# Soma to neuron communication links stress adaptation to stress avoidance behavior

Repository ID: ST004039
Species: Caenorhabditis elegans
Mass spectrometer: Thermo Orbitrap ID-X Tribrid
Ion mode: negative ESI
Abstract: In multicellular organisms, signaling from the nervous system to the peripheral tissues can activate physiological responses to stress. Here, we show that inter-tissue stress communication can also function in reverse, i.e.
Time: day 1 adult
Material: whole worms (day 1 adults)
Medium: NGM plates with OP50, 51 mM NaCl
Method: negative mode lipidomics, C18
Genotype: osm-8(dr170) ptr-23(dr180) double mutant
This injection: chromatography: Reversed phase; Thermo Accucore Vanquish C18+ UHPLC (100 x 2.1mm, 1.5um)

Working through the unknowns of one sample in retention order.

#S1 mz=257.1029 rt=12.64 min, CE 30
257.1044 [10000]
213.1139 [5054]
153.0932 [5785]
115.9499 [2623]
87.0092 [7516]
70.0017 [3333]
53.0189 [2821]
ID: Composition C12H17O6-; not identified further. A better scan would help confirm this. The spectrum may be mixed.

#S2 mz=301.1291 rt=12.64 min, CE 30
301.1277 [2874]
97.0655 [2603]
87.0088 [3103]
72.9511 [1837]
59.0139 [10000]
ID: Tentative composition C14H21O7-. Confidence 0.68. The spectrum may be mixed.
Peak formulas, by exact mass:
  59.0139 C2H3O2-
  87.0088 C3H3O3-
  97.0655 C6H9O-
  301.1277 precursor

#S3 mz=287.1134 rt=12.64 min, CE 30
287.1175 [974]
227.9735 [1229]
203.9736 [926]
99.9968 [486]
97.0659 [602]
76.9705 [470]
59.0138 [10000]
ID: Tentative composition C13H19O7-. Confidence 0.56. The spectrum may be mixed.
Peak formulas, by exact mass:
  59.0138 C2H3O2-
  97.0659 C6H9O-

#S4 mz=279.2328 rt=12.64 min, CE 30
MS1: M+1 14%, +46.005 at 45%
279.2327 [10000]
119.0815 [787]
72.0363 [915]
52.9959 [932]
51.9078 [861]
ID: Tentative composition C18H31O2-. A better scan would help confirm this.

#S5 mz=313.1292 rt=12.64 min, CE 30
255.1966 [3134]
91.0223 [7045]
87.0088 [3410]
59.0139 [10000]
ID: Tentative composition C15H21O7-. A better scan would help confirm this. Confidence 0.85. The spectrum may be mixed.
Peak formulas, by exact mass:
  59.0139 C2H3O2-
  87.0088 C3H3O3-

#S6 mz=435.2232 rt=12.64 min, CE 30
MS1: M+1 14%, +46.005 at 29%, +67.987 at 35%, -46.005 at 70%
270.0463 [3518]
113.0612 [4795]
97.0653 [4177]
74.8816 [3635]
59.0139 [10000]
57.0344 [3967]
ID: Tentative composition C20H35O10-. A better scan would help confirm this. Confidence 0.87.
Peak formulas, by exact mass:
  57.0344 C3H5O-
  59.0139 C2H3O2-
  97.0653 C6H9O-
  113.0612 C6H9O2-

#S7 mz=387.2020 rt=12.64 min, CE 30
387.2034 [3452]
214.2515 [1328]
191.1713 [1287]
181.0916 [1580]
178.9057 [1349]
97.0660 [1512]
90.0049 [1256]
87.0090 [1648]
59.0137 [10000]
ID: Composition C19H31O8-; not identified further. A better scan would help confirm this. Confidence 0.91. The spectrum may be mixed.
Peak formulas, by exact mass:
  59.0137 C2H3O2-
  87.0090 C3H3O3-
  97.0660 C6H9O-
  387.2034 precursor

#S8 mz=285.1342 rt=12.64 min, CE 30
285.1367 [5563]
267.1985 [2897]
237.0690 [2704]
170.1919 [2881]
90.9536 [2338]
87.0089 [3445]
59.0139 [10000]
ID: Tentative composition C14H21O6-. A better scan would help confirm this. Confidence 0.87. The spectrum may be mixed.
Structure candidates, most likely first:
  2-(3,7-dimethylocta-2,6-dienoxy)-3-hydroxybutanedioic acid, CC(C)=CCCC(C)=CCOC(C(=O)O)C(O)C(=O)O as [M-H]-: 0.06
  CC(=O)OC1CCC2CC(=O)CCC2(C)C1O as [M+HCOO]-: 0.04
  CC(=O)OC1CC(O)C23CCC(O)CC2C1C(O)OC3 as [M-H]-: 0.03
  none of these: 0.87
Peak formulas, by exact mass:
  59.0139 C2H3O2-
  87.0089 C3H3O3-
  285.1367 precursor
